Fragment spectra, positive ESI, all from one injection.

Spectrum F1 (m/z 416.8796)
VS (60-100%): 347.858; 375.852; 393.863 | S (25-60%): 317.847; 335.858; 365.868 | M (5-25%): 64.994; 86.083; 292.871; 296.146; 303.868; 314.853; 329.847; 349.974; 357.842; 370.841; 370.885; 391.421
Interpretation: Likely inorganic or metal-containing ion. (p = 0.80). Retention 8.7 min.

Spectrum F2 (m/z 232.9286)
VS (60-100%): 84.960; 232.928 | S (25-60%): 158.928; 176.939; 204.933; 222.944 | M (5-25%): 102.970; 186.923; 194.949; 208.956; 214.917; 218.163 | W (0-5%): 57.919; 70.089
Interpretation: Likely inorganic or metal-containing ion. (p = 0.80). Retention 8.7 min.

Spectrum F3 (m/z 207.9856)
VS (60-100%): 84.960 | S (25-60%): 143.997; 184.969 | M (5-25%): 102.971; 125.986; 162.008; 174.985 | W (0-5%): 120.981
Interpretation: Likely inorganic or metal-containing ion. (p = 0.80). Retention 8.7 min.

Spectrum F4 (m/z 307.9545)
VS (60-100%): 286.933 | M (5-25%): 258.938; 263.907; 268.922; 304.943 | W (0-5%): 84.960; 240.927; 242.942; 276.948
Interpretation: Likely inorganic or metal-containing ion. (p = 0.80). Retention 8.6 min.

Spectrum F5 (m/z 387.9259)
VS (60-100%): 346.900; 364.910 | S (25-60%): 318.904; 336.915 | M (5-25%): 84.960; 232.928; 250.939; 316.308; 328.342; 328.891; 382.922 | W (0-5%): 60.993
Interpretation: Likely inorganic or metal-containing ion. (p = 0.80). Retention 8.7 min.

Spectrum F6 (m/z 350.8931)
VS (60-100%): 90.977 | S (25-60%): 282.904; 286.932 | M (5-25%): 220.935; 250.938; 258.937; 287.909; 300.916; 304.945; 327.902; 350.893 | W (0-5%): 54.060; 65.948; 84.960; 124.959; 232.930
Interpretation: Likely inorganic or metal-containing ion. (p = 0.80). Retention 8.7 min.

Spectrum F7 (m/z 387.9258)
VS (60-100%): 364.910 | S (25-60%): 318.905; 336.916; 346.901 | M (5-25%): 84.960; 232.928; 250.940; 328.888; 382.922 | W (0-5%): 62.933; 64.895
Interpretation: Likely inorganic or metal-containing ion. (p = 0.80). Retention 8.6 min.

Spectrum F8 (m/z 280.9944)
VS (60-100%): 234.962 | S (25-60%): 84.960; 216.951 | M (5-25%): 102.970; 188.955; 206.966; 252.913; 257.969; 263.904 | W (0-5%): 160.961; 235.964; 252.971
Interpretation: Likely inorganic or metal-containing ion. (p = 0.80). Retention 8.7 min.

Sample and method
This injection: method: positive mode LC-MS, Q Exactive; run type: pooled QC
Study: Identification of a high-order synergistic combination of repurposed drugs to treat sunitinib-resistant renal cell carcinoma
